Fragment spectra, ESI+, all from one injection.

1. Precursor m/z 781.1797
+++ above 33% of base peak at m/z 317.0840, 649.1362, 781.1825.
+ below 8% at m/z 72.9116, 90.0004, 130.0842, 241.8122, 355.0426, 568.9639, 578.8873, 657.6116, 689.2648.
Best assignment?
Ion formula probably C32H38NaO21+. Likely class: Flavonoids. Estimated probability 0.87. Retention time: 213 s.
Peaks:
317.0840 = C11H18NaO9+
355.0426 = C16H12NaO8+
568.9639 = C18H10NaO20+
649.1362 = C27H30NaO17+
781.1825 = precursor

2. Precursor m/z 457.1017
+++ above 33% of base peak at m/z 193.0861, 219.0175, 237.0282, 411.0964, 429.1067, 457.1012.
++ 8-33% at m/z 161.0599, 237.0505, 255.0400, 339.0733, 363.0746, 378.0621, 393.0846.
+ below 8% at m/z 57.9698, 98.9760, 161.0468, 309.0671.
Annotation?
Reads as metal adduct ion. Estimated probability 0.77. Retention time: 214 s.

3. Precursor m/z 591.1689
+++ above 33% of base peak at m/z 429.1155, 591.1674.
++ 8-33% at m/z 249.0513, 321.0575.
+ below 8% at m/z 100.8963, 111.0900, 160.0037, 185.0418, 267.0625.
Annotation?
Tentatively O=C(OCc1ccccc1)c1c(OC2OC(CO)C(O)C(O)C2O)cccc1OC1OC(CO)C(O)C(O)C1O or a related isomer (C26H32O14, [M+Na]+). Likely class: Organooxygen compounds. Estimated probability 0.51. Retention time: 217 s.
Peaks:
185.0418 = C6H10NaO5+
249.0513 = C14H10NaO3+
267.0625 = C14H12NaO4+
321.0575 = C13H14NaO8+
429.1155 = C20H22NaO9+
591.1674 = precursor
Chance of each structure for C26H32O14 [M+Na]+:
O=C(OCc1ccccc1)c1c(OC2OC(CO)C(O)C(O)C2O)cccc1OC1OC(CO)C(O)C(O)C1O: 0.12
O=C(OCc1ccccc1)c1cccc(OC2OC(CO)C(O)C(O)C2O)c1OC1OC(CO)C(O)C(O)C1O: 0.11
other: 0.77

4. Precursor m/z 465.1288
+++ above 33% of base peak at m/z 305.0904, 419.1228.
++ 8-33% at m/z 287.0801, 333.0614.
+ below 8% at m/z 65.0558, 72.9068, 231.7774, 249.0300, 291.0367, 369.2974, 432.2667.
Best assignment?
Reads as metal adduct ion. Estimated probability 0.65. Retention time: 218 s.

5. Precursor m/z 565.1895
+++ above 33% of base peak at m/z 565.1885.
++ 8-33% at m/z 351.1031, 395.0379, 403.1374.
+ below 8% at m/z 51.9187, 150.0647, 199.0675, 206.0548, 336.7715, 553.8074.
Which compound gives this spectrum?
Ion formula probably C25H34NaO13+. A better scan would help confirm this. Retention time: 222 s.

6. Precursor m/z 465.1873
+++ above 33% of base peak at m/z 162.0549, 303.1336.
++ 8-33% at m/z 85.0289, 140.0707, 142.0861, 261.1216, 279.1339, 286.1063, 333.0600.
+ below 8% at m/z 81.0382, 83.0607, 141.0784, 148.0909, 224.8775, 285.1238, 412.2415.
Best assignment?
Likely formula C22H28N2O9 ([M+H]+, ion C22H29N2O9+). A better scan would help confirm this. Estimated probability 0.89. Retention time: 225 s.
Peaks:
85.0289 = C4H5O2+
140.0707 = C7H10NO2+
142.0861 = C7H12NO2+
162.0549 = C9H8NO2+
279.1339 = C14H19N2O4+
285.1238 = C16H17N2O3+
286.1063 = C16H16NO4+
303.1336 = C16H19N2O4+
333.0600 = C16H13O8+

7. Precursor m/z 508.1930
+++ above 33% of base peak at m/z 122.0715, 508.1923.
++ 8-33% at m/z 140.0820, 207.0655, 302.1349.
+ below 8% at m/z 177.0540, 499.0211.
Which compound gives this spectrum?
Ion formula probably C21H32NO13+. The selected precursor is its M+2 isotope peak. Retention time: 228 s.

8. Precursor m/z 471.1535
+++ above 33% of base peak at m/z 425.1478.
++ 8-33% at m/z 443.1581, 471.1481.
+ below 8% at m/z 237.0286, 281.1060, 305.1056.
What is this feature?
Likely formula C19H26N4O8S ([M+H]+, ion C19H27N4O8S+). A better scan would help confirm this. Estimated probability 0.77. Retention time: 231 s.
Peaks:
425.1478 = C18H25N4O6S+ (loss of CH2O2)
443.1581 = C18H27N4O7S+ (loss of CO)
Chance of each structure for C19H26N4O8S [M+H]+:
NC(CCC(=O)NC(CSC(=O)NCCc1ccc(O)cc1)C(=O)NCC(=O)O)C(=O)O (in silico): 0.12
other: 0.88

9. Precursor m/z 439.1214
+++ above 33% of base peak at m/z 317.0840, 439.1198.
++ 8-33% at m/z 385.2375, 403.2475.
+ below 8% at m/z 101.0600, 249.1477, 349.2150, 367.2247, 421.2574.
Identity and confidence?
Ion formula probably C18H24NaO11+. Estimated probability 0.75. Retention time: 234 s.
Peaks:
101.0600 = C5H9O2+
317.0840 = C11H18NaO9+
439.1198 = precursor
Chance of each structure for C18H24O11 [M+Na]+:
O=C(OC1OC(COC2OCC(O)C(O)C2O)C(O)C(O)C1O)c1ccccc1: 0.13
Paeonicluside, O=Cc1ccccc1OC1OC(COC2OCC(O)C(O)C2O)C(O)C(O)C1O: 0.04
O=C(OC1OC(COC2OC(CO)C(O)C2O)C(O)C(O)C1O)c1ccccc1: 0.04
other: 0.79

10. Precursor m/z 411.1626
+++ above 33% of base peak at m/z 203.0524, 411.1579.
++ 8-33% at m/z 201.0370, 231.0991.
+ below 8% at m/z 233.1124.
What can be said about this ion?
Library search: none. No confident formula. Mass differences fit C6H12O6 to 231.0991. Retention time: 243 s.

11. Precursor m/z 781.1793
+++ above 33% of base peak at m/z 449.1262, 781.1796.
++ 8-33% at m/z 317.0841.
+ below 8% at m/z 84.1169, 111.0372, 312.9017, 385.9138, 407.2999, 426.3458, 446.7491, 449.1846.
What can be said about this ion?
Likely formula C32H38O21 ([M+Na]+, ion C32H38NaO21+). Likely class: Flavonoids. Estimated probability 0.74. Retention time: 244 s.
Peaks:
317.0841 = C11H18NaO9+
449.1262 = C16H26NaO13+
781.1796 = precursor
Chance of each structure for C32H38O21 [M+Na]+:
Peltatoside 7-O-beta-glucopyranoside, O=c1c(OC2OC(COC3OCC(O)C(O)C3O)C(O)C(O)C2O)c(-c2ccc(O)c(O)c2)oc2cc(OC3OC(CO)C(O)C(O)C3O)cc(O)c12: 0.07
COc1c(O)cc2oc(-c3ccc(O)c(O)c3)c(OC3OC(COC4OCC(O)C(O)C4O)C(O)C(O)C3OC3OCC(O)C(O)C3O)c(=O)c2c1O (in silico): 0.05
other: 0.88

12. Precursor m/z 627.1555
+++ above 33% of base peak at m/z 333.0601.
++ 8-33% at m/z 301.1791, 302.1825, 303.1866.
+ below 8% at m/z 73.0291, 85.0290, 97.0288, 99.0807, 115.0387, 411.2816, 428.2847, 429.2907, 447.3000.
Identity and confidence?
Likely formula C27H30O17 ([M+H]+, ion C27H31O17+). Likely class: Flavonoids. Estimated probability 0.77. Retention time: 244 s.
Peaks:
73.0291 = C3H5O2+
85.0290 = C4H5O2+
99.0807 = C6H11O+
115.0387 = C5H7O3+
301.1791 = C19H25O3+
333.0601 = C16H13O8+

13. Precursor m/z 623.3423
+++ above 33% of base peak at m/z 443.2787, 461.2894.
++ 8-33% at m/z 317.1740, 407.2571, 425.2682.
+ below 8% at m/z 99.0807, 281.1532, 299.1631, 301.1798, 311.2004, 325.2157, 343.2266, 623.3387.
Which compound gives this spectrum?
Likely formula C33H50O11 ([M+H]+, ion C33H51O11+). Likely class: Steroids and steroid derivatives. Estimated probability 0.83. Retention time: 247 s.
Peaks:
281.1532 = C19H21O2+
299.1631 = C19H23O3+
301.1798 = C19H25O3+
311.2004 = C21H27O2+
317.1740 = C19H25O4+
325.2157 = C22H29O2+
425.2682 = C27H37O4+
443.2787 = C27H39O5+
461.2894 = C27H41O6+
623.3387 = precursor

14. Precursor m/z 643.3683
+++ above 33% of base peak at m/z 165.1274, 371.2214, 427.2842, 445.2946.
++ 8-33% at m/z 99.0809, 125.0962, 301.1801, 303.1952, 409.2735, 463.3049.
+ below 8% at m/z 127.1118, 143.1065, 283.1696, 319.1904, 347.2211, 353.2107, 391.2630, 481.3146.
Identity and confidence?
Tentatively CC(C)(O)CCC(O)C(C)(OC1OC(CO)C(O)C(O)C1O)C1CCC2(O)C3=CC(=O)C4CC(O)C(O)CC4(C)C3CCC12C or a related isomer (C33H54O12, [M+H]+). Likely class: Steroids and steroid derivatives. Estimated probability 0.52. Retention time: 249 s.
Peaks:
99.0809 = C6H11O+
125.0962 = C8H13O+
127.1118 = C8H15O+
143.1065 = C8H15O2+
165.1274 = C11H17O+
283.1696 = C19H23O2+
301.1801 = C19H25O3+
303.1952 = C19H27O3+
319.1904 = C19H27O4+
347.2211 = C21H31O4+
353.2107 = C23H29O3+
445.2946 = C27H41O5+
463.3049 = C27H43O6+
481.3146 = C27H45O7+
Chance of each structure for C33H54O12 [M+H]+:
CC(C)(CCC(O)C(C)(O)C1CCC2(O)C3=CC(=O)C4CC(O)C(O)CC4(C)C3CCC12C)OC1OC(CO)C(O)C(O)C1O: 0.04
CC(C)(O)CCC(O)C(C)(OC1OC(CO)C(O)C(O)C1O)C1CCC2(O)C3=CC(=O)C4CC(O)C(O)CC4(C)C3CCC12C: 0.03
CC(C)(O)CCC(OC1OC(CO)C(O)C(O)C1O)C(C)(O)C1CCC2(O)C3=CC(=O)C4CC(O)C(O)CC4(C)C3CCC12C: 0.03
other: 0.90

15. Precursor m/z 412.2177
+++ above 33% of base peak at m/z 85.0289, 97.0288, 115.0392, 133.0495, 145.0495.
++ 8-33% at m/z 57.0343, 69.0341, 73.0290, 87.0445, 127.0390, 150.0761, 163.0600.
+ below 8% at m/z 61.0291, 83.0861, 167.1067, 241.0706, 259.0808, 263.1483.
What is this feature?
Tentatively CC(C)=CCCOC1OC(COC2OCC(O)(CO)C2O)C(O)C(O)C1O or a related isomer (C17H30O10, [M+NH4]+). Likely class: Fatty Acyls. Estimated probability 0.52. Retention time: 256 s.
Peaks:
57.0343 = C3H5O+
61.0291 = C2H5O2+
69.0341 = C4H5O+
73.0290 = C3H5O2+
83.0861 = C6H11+
85.0289 = C4H5O2+
87.0445 = C4H7O2+
97.0288 = C5H5O2+
115.0392 = C5H7O3+
127.0390 = C6H7O3+
133.0495 = C5H9O4+
145.0495 = C6H9O4+
150.0761 = C5H12NO4+
163.0600 = C6H11O5+
167.1067 = C10H15O2+
263.1483 = C12H23O6+

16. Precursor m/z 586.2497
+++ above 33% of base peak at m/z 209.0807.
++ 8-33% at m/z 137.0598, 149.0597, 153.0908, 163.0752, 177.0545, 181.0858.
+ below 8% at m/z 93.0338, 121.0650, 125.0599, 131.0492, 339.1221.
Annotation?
Tentatively Citrusin B, COc1cc(C(O)C(CO)Oc2c(OC)cc(C=CCO)cc2OC)ccc1OC1OC(CO)C(O)C(O)C1O or a related isomer (C27H36O13, [M+NH4]+). Estimated probability 0.52. Retention time: 261 s.
Peaks:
93.0338 = C6H5O+
125.0599 = C7H9O2+
131.0492 = C9H7O+
137.0598 = C8H9O2+
149.0597 = C9H9O2+
153.0908 = C9H13O2+
163.0752 = C10H11O2+
177.0545 = C10H9O3+
181.0858 = C10H13O3+
209.0807 = C11H13O4+
Chance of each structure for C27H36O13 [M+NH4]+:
Citrusin B, COc1cc(C(O)C(CO)Oc2c(OC)cc(C=CCO)cc2OC)ccc1OC1OC(CO)C(O)C(O)C1O: 0.30
Guaiacylglycerol beta-sinapyl ether 7-O-glucoside, COc1cc(C(OC2OC(CO)C(O)C(O)C2O)C(CO)Oc2c(OC)cc(C=CCO)cc2OC)ccc1O: 0.11
COc1cc(C(O)C(CO)Oc2c(OC)cc(C=CCOC3OC(CO)C(O)C(O)C3O)cc2OC)ccc1O: 0.03
other: 0.56

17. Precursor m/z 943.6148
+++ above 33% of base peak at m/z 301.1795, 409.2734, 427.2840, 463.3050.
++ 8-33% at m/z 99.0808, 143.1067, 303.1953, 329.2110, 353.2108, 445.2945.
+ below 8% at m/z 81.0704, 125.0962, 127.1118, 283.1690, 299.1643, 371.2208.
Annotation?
Ion formula probably C54H87O13+. This ion alone may not settle the call. Estimated probability 0.84. Retention time: 263 s.
Peaks:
81.0704 = C6H9+
99.0808 = C6H11O+
125.0962 = C8H13O+
127.1118 = C8H15O+
143.1067 = C8H15O2+
283.1690 = C19H23O2+
299.1643 = C19H23O3+
301.1795 = C19H25O3+
303.1953 = C19H27O3+
329.2110 = C21H29O3+
353.2108 = C23H29O3+
371.2208 = C23H31O4+
409.2734 = C27H37O3+
427.2840 = C27H39O4+
445.2945 = C27H41O5+
463.3050 = C27H43O6+

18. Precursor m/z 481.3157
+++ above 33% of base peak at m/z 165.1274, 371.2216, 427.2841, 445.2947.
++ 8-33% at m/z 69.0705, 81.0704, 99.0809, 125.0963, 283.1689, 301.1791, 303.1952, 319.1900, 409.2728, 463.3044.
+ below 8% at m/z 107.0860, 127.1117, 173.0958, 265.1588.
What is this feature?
[M+H]+ of C27H44O7, probably Ecdysterone, CC(C)(O)CCC(O)C(C)(O)C1CCC2(O)C3=CC(=O)C4CC(O)C(O)CC4(C)C3CCC12C. Likely class: Steroids and steroid derivatives. Estimated probability 0.78. Retention time: 264 s.
Peaks:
69.0705 = C5H9+
81.0704 = C6H9+
99.0809 = C6H11O+
107.0860 = C8H11+
125.0963 = C8H13O+
127.1117 = C8H15O+
165.1274 = C11H17O+
173.0958 = C12H13O+
303.1952 = C19H27O3+
319.1900 = C19H27O4+ from *C1CCC2(O)C3=CC(=O)C4CC(O)C(O)CC4(C)C3CCC12C
409.2728 = C27H37O3+ (loss of H8O4)
427.2841 = C27H39O4+ (loss of 3 H2O)
445.2947 = C27H41O5+ (loss of 2 H2O)
463.3044 = C27H43O6+ (loss of H2O)
Chance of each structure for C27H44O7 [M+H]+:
Ecdysterone, CC(C)(O)CCC(O)C(C)(O)C1CCC2(O)C3=CC(=O)C4CC(O)C(O)CC4(C)C3CCC12C: 0.78
CC(C)(O)CCC(O)C(C)(O)C1CCC(=O)C23CC(=O)C4CC(O)C(O)CC4(C)C2CCC13C: 0.03
other: 0.19

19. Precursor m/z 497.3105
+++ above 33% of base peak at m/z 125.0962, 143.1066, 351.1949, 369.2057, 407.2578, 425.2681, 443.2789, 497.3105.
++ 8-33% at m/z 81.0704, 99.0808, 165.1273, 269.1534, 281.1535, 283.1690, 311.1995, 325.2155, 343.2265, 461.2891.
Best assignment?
Likely formula C27H44O8 ([M+H]+, ion C27H45O8+). Likely class: Steroids and steroid derivatives. Estimated probability 0.88. Retention time: 265 s.
Peaks:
81.0704 = C6H9+
99.0808 = C6H11O+
125.0962 = C8H13O+
143.1066 = C8H15O2+
165.1273 = C11H17O+
269.1534 = C18H21O2+
407.2578 = C27H35O3+ (loss of H10O5)
425.2681 = C27H37O4+ (loss of H8O4)
443.2789 = C27H39O5+ (loss of 3 H2O)
461.2891 = C27H41O6+ (loss of 2 H2O)
497.3105 = precursor
Chance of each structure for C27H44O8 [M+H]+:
Turkesterone, CC(C)(O)CCC(O)C(C)(O)C1CCC2(O)C3=CC(=O)C4CC(O)C(O)CC4(C)C3C(O)CC12C: 0.10
CC(C)(O)CCC(O)C(C)(O)C1CCC2(O)C3=CC(=O)C4(O)CC(O)C(O)CC4(C)C3CCC12C: 0.06
other: 0.84

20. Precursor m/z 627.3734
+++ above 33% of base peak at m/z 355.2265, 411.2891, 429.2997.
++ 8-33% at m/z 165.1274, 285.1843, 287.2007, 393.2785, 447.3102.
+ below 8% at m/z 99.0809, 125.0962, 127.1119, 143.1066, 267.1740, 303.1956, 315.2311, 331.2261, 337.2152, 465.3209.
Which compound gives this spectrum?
Tentatively CC(C)(CCC(O)C(C)(O)C1CCC2(O)C3=CC(=O)C4CC(O)CCC4(C)C3CCC12C)OC1OC(CO)C(O)C(O)C1O or a related isomer (C33H54O11, [M+H]+). Likely class: Steroids and steroid derivatives. Estimated probability 0.50. Retention time: 266 s.
Peaks:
99.0809 = C6H11O+
125.0962 = C8H13O+
127.1119 = C8H15O+
165.1274 = C11H17O+
267.1740 = C19H23O+
285.1843 = C19H25O2+
287.2007 = C19H27O2+
303.1956 = C19H27O3+
331.2261 = C21H31O3+
337.2152 = C23H29O2+
429.2997 = C27H41O4+
447.3102 = C27H43O5+
465.3209 = C27H45O6+

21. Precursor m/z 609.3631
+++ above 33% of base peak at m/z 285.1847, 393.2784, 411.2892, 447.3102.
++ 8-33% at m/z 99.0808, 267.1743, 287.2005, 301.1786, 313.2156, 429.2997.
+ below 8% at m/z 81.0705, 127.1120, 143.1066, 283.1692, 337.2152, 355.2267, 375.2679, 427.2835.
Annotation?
Tentatively CC(C)(CCC(O)C(C)(O)C1CCC2(O)C3=CC(=O)C4CC(O)CCC4(C)C3CCC12C)OC1OC(CO)C(O)C(O)C1O or a related isomer (C33H54O11, [M+H-H2O]+). Likely class: Steroids and steroid derivatives. Estimated probability 0.51. Retention time: 267 s.
Peaks:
81.0705 = C6H9+
99.0808 = C6H11O+
127.1120 = C8H15O+
143.1066 = C8H15O2+
267.1743 = C19H23O+
283.1692 = C19H23O2+
285.1847 = C19H25O2+
287.2005 = C19H27O2+
301.1786 = C19H25O3+
313.2156 = C21H29O2+
355.2267 = C23H31O3+
411.2892 = C27H39O3+
427.2835 = C27H39O4+
429.2997 = C27H41O4+
447.3102 = C27H43O5+
Chance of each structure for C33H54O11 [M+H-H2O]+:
CC(C)(CCC(O)C(C)(O)C1CCC2(O)C3=CC(=O)C4CC(O)CCC4(C)C3CCC12C)OC1OC(CO)C(O)C(O)C1O: 0.28
other: 0.72

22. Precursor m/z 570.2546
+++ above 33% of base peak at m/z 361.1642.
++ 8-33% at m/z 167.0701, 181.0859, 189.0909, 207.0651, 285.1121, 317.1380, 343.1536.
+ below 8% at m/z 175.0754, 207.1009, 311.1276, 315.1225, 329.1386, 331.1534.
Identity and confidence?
Tentatively COc1cc(C2Oc3c(OC)cc(CCCO)cc3C2COC2OC(CO)C(O)C(O)C2O)cc(OC)c1O or a related isomer (C27H36O12, [M+NH4]+). Likely class: 2-arylbenzofuran flavonoids. Estimated probability 0.52. Retention time: 267 s.
Peaks:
167.0701 = C9H11O3+
181.0859 = C10H13O3+
189.0909 = C12H13O2+
207.0651 = C11H11O4+
207.1009 = C12H15O3+
285.1121 = C17H17O4+
311.1276 = C19H19O4+
315.1225 = C18H19O5+
317.1380 = C18H21O5+
331.1534 = C19H23O5+
343.1536 = C20H23O5+
361.1642 = C20H25O6+

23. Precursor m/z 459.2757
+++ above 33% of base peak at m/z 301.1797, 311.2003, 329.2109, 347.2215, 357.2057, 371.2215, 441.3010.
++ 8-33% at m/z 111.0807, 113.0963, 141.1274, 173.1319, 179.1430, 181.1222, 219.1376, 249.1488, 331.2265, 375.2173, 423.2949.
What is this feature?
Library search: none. No confident formula. Low-mass fragments fit 173.1319 C13H17+, 113.0963 C7H13O+, 111.0807 C7H11O+. Retention time: 279 s.

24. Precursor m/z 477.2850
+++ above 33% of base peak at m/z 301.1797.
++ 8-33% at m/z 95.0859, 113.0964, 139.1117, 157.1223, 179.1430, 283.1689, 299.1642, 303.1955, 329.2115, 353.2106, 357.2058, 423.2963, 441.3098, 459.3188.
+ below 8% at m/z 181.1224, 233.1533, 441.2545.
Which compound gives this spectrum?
Ion formula probably C27H41O7+. Estimated probability 0.70. Retention time: 279 s.
Peaks:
95.0859 = C7H11+
113.0964 = C7H13O+
139.1117 = C9H15O+
157.1223 = C9H17O2+
179.1430 = C12H19O+
181.1224 = C11H17O2+
233.1533 = C15H21O2+
283.1689 = C19H23O2+
299.1642 = C19H23O3+
301.1797 = C19H25O3+
303.1955 = C19H27O3+
329.2115 = C21H29O3+
357.2058 = C22H29O4+

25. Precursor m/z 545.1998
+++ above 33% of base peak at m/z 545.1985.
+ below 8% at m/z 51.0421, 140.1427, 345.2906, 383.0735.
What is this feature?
Ion formula probably C26H34NaO11+. A better scan would help confirm this. Retention time: 285 s.

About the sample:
Species: Atriplex canescens
Instrument: Orbitrap Fusion
Setting: botanical garden, adult live plants
Material: leaf
Dataset: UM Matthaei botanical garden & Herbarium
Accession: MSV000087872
